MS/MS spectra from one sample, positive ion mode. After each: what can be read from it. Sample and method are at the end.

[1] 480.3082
339.289  100% <C21H39O3+ (C2H8NO4P lost)>
69.070  19% <C5H9+>
Annotation?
The ion is C23H47NO7P+. Likely class: Glycerophospholipids. A better scan would help confirm this.

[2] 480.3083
339.289  100% <C21H39O3+ (C2H8NO4P lost)>
480.308  42% <precursor>
462.298  11% <C23H45NO6P+ (H2O lost)>
What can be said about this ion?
Probably LPE 18:1, C23H46NO7P, as [M+H]+. A better scan would help confirm this.

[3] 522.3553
522.355  100% <precursor>
184.073  70% <C5H15NO4P+>
104.107  29% <C5H14NO+>
Identity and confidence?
The ion is C26H53NO7P+. Likely class: Glycerophospholipids.

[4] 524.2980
104.107  100% <C5H14NO+>
184.073  90% <C5H15NO4P+>
86.096  80% <C5H12N+>
125.000  45% <C2H6O4P+>
185.077  32%
105.111  30%
339.289  26% <C21H39O3+ (C3H8NO6P lost)>
60.081  24% <C3H10N+>
88.039  20% <C3H6NO2+>
87.100  20%
Annotation?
A weak lead: PC 16:1;O, C24H46NO9P, [M+H]+.

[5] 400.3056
271.154  100% <C14H23O5+ (C8H19N lost)>
383.279  76% <C22H39O5+ (NH3 lost)>
121.065  22% <C8H9O+>
400.306  21% <precursor>
57.070  20% <C4H9+>
89.060  17%
165.091  13% <C10H13O2+>
Annotation?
[M+NH4]+ of C22H38O5; best candidate, uncertain: Triton X-45(n=4), CC(C)(C)CC(C)(C)c1ccc(OCCOCCOCCOCCO)cc1. Likely class: Benzene and substituted derivatives.
Chance of each structure for C22H38O5 [M+NH4]+: 69% Triton X-45(n=4), CC(C)(C)CC(C)(C)c1ccc(OCCOCCOCCOCCO)cc1 | 3% CCCCCC(C)(C)c1ccc(OCCOCCOCCOCCO)cc1 | 28% other

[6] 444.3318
427.305  100% <C24H43O6+ (NH3 lost)>
315.180  82% <C16H27O6+ (C8H19N lost)>
444.332  52% <precursor>
89.060  27%
57.070  21% <C4H9+>
121.065  21% <C8H9O+>
133.086  19%
165.091  14% <C10H13O2+>
233.190  8% <C16H25O+>
277.216  7%
Which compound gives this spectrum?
Likely CC(C)(C)CC(C)(C)c1ccc(OCCOCCOCCOCCOCCO)cc1 (C24H42O6, [M+NH4]+). Likely class: Benzene and substituted derivatives.
Chance of each structure for C24H42O6 [M+NH4]+: 76% CC(C)(C)CC(C)(C)c1ccc(OCCOCCOCCOCCOCCO)cc1 | 24% other

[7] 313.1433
91.054  100% <C7H7+>
149.023  34% <C8H5O3+ (C11H16O lost)>
Identity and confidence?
Likely Benzyl butyl phthalate, CCCCOC(=O)c1ccccc1C(=O)OCc1ccccc1 or a close isomer (C19H20O4, [M+H]+). Likely class: Benzene and substituted derivatives.
Chance of each structure for C19H20O4 [M+H]+: 86% Benzyl butyl phthalate, CCCCOC(=O)c1ccccc1C(=O)OCc1ccccc1 | 14% other

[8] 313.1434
91.054  100% <C7H7+>
149.023  53% <C8H5O3+ (C11H16O lost)>
Best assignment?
Likely Benzyl butyl phthalate, CCCCOC(=O)c1ccccc1C(=O)OCc1ccccc1 or a close isomer (C19H20O4, [M+H]+). Likely class: Benzene and substituted derivatives.
Chance of each structure for C19H20O4 [M+H]+: 86% Benzyl butyl phthalate, CCCCOC(=O)c1ccccc1C(=O)OCc1ccccc1 | 14% other

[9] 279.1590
149.023  100% <C8H5O3+ (C8H18O lost)>
57.070  25% <C4H9+>
What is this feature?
Likely Dibutyl phthalate, CCCCOC(=O)c1ccccc1C(=O)OCCCC or a close isomer (C16H22O4, [M+H]+). Likely class: Benzene and substituted derivatives.
Chance of each structure for C16H22O4 [M+H]+: 71% Dibutyl phthalate, CCCCOC(=O)c1ccccc1C(=O)OCCCC | 12% Diisobutyl phthalate, CC(C)COC(=O)c1ccccc1C(=O)OCC(C)C | 17% other

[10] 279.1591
149.023  100% <C8H5O3+ (C8H18O lost)>
57.070  32% <C4H9+>
Which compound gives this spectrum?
Likely Dibutyl phthalate, CCCCOC(=O)c1ccccc1C(=O)OCCCC or a close isomer (C16H22O4, [M+H]+). Likely class: Benzene and substituted derivatives.
Chance of each structure for C16H22O4 [M+H]+: 71% Dibutyl phthalate, CCCCOC(=O)c1ccccc1C(=O)OCCCC | 12% Diisobutyl phthalate, CC(C)COC(=O)c1ccccc1C(=O)OCC(C)C | 17% other

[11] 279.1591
149.023  100% <C8H5O3+ (C8H18O lost)>
57.070  34% <C4H9+>
Annotation?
Likely Dibutyl phthalate, CCCCOC(=O)c1ccccc1C(=O)OCCCC or a close isomer (C16H22O4, [M+H]+). Likely class: Benzene and substituted derivatives.
Chance of each structure for C16H22O4 [M+H]+: 71% Dibutyl phthalate, CCCCOC(=O)c1ccccc1C(=O)OCCCC | 12% Diisobutyl phthalate, CC(C)COC(=O)c1ccccc1C(=O)OCC(C)C | 17% other

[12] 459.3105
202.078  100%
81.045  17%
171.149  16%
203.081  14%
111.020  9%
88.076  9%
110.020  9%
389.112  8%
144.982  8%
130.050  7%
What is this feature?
Low-mass fragments fit 171.149 C9H19N2O+, 130.050 C5H8NO3+, 88.076 C4H10NO+, 81.045 C4H5N2+.

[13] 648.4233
184.073  100% <C5H15NO4P+>
648.423  72% <precursor>
86.096  8% <C5H12N+>
What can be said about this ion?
Tentative composition C33H63NO9P+.

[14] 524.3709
184.073  100% <C5H15NO4P+>
524.371  54% <precursor>
86.096  7% <C5H12N+>
Best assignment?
The ion is C26H55NO7P+. Likely class: Glycerophospholipids.

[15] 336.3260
336.327  100% <precursor>
319.300  44% <C22H39O+ (NH3 lost)>
57.070  29% <C4H9+>
What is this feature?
The ion is C22H42NO+. A better scan would help confirm this.

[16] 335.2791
57.070  100% <C4H9+>
57.034  56% <C3H5O+>
75.044  53% <C3H7O2+>
What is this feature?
C18H39O5+; most likely C18H38O5 as [M+H]+. No structure assigned. Likely class: Glycerolipids.

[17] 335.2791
57.070  100% <C4H9+>
57.034  60% <C3H5O+>
Annotation?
C18H39O5+; most likely C18H38O5 as [M+H]+. No structure assigned. A better scan would help confirm this.
Chance of each structure for C18H38O5 [M+H]+: 10% 3-(3-dodecoxy-2-hydroxypropoxy)propane-1,2-diol, CCCCCCCCCCCCOCC(O)COCC(O)CO | 90% other

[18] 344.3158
326.306  100% <C20H40NO2+ (H2O lost)>
60.044  53% <C2H6NO+>
Identity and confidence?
Probably Cer 20:0;O2, C20H41NO3, as [M+H]+.

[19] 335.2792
57.070  100% <C4H9+>
75.044  70% <C3H7O2+>
Which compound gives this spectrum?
C18H39O5+; most likely C18H38O5 as [M+H]+. No structure assigned.
Chance of each structure for C18H38O5 [M+H]+: 14% 3-(3-dodecoxy-2-hydroxypropoxy)propane-1,2-diol, CCCCCCCCCCCCOCC(O)COCC(O)CO | 86% other

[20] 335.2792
57.070  100% <C4H9+>
75.044  69% <C3H7O2+>
What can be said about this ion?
C18H39O5+; most likely C18H38O5 as [M+H]+. No structure assigned.
Chance of each structure for C18H38O5 [M+H]+: 14% 3-(3-dodecoxy-2-hydroxypropoxy)propane-1,2-diol, CCCCCCCCCCCCOCC(O)COCC(O)CO | 86% other

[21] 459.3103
459.310  100% <precursor>
69.070  84% <C5H9+>
83.086  25% <C6H11+>
Which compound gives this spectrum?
Tentative composition C28H43O5+.

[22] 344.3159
326.305  100% <C20H40NO2+ (H2O lost)>
344.316  45% <precursor>
60.044  19% <C2H6NO+>
Identity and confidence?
Probably Cer 20:0;O2, C20H41NO3, as [M+H]+.

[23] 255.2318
237.221  100% <C16H29O+ (H2O lost)>
219.211  83% <C16H27+ (2 H2O lost)>
255.232  55% <precursor>
57.070  50% <C4H9+ (C12H22O2 lost)>
83.086  41% <C6H11+ (C10H20O2 lost)>
69.070  38% <C5H9+ (C11H22O2 lost)>
71.086  38% <C5H11+ (C11H20O2 lost)>
97.101  30% <C7H13+ (C9H18O2 lost)>
Identity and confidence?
C16H31O2+; most likely C16H30O2 as [M+H]+. No structure assigned.

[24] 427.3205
427.320  100% <precursor>
409.310  33% <C28H41O2+ (H2O lost)>
391.300  23% <C28H39O+ (2 H2O lost)>
Annotation?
C28H43O3+; most likely C28H42O3 as [M+H]+. No structure assigned.

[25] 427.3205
427.321  100% <precursor>
409.310  80% <C28H41O2+ (H2O lost)>
410.313  23%
Best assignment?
The ion is C28H43O3+. A better scan would help confirm this.

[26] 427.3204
69.070  100% <C5H9+>
427.320  62% <precursor>
83.085  26% <C6H11+>
Which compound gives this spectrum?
C28H43O3+; most likely C28H42O3 as [M+H]+. No structure assigned. Likely class: Steroids and steroid derivatives. A better scan would help confirm this.
Chance of each structure for C28H42O3 [M+H]+: 6% 5,8-Epidioxyergosta-6,9(11),22-trien-3-ol, CC(C)C(C)C=CC(C)C1CCC2C34C=CC5(CC(O)CCC5(C)C3=CCC12C)OO4 | 5% CC(C)C(C)C=CC(C)C1CCC2C3C(=O)C4OC45CC(O)CCC5(C)C3=CCC12C | 89% other

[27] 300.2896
62.060  100% <C2H8NO+>
300.290  30% <precursor>
57.070  19% <C4H9+>
71.086  11% <C5H11+>
What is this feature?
Likely Palmitoylethanolamide, CCCCCCCCCCCCCCCC(=O)NCCO or a close isomer (C18H37NO2, [M+H]+). Likely class: Organonitrogen compounds.
Chance of each structure for C18H37NO2 [M+H]+: 86% Palmitoylethanolamide, CCCCCCCCCCCCCCCC(=O)NCCO | 14% other

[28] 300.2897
300.290  100% <precursor>
62.060  83% <C2H8NO+>
283.263  9% <C18H35O2+ (NH3 lost)>
Annotation?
[M+H]+ of C18H37NO2: Palmitoylethanolamide, CCCCCCCCCCCCCCCC(=O)NCCO, or an isomer much like it. Likely class: Organonitrogen compounds.
Chance of each structure for C18H37NO2 [M+H]+: 90% Palmitoylethanolamide, CCCCCCCCCCCCCCCC(=O)NCCO | 10% other

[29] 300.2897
300.290  100% <precursor>
62.060  97% <C2H8NO+>
283.263  11% <C18H35O2+ (NH3 lost)>
What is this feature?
[M+H]+ of C18H37NO2: Palmitoylethanolamide, CCCCCCCCCCCCCCCC(=O)NCCO, or an isomer much like it. Likely class: Organonitrogen compounds.
Chance of each structure for C18H37NO2 [M+H]+: 90% Palmitoylethanolamide, CCCCCCCCCCCCCCCC(=O)NCCO | 10% other

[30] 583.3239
341.305  100% <C21H41O3+>
155.010  66% <C3H8O5P+>
583.324  42% <precursor>
565.313  39% <C27H50O10P+ (H2O lost)>
421.271  18% <C21H42O6P+ (C6H10O5 lost)>
98.984  16% <H4O4P+>
317.063  12% <C9H18O10P+>
95.085  8% <C7H11+>
429.321  8% <C24H45O6+ (C3H7O5P lost)>
71.086  8% <C5H11+>
What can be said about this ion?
Probably LPI 18:0, C27H53O12P, as [M+H-H2O]+.

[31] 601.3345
341.305  100% <C21H41O3+>
583.324  29% <C27H52O11P+ (H2O lost)>
Best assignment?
Probably LPI 18:0, C27H53O12P, as [M+H]+.

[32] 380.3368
89.060  100%
57.070  69% <C4H9+>
363.310  68% <C20H43O5+ (NH3 lost)>
Identity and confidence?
[M+NH4]+ of C20H42O5; a weak lead is 3,6,9,12-Tetraoxatetracosan-1-ol, CCCCCCCCCCCCOCCOCCOCCOCCO or something close to it. Likely class: Organooxygen compounds.
Chance of each structure for C20H42O5 [M+NH4]+: 55% 3,6,9,12-Tetraoxatetracosan-1-ol, CCCCCCCCCCCCOCCOCCOCCOCCO | 45% other

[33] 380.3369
380.337  100% <precursor>
335.279  71% <C18H39O5+ (C2H7N lost)>
336.283  12%
What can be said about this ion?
[M+NH4]+ of C20H42O5; a weak lead is 3,6,9,12-Tetraoxatetracosan-1-ol, CCCCCCCCCCCCOCCOCCOCCOCCO or something close to it. Likely class: Organooxygen compounds. A better scan would help confirm this.
Chance of each structure for C20H42O5 [M+NH4]+: 61% 3,6,9,12-Tetraoxatetracosan-1-ol, CCCCCCCCCCCCOCCOCCOCCOCCO | 39% other

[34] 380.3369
89.060  100%
363.311  95% <C20H43O5+ (NH3 lost)>
57.070  70% <C4H9+>
195.123  47% <C8H19O5+ (C12H27N lost)>
Best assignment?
[M+NH4]+ of C20H42O5; a weak lead is 3,6,9,12-Tetraoxatetracosan-1-ol, CCCCCCCCCCCCOCCOCCOCCOCCO or something close to it. Likely class: Organooxygen compounds.
Chance of each structure for C20H42O5 [M+NH4]+: 66% 3,6,9,12-Tetraoxatetracosan-1-ol, CCCCCCCCCCCCOCCOCCOCCOCCO | 34% other
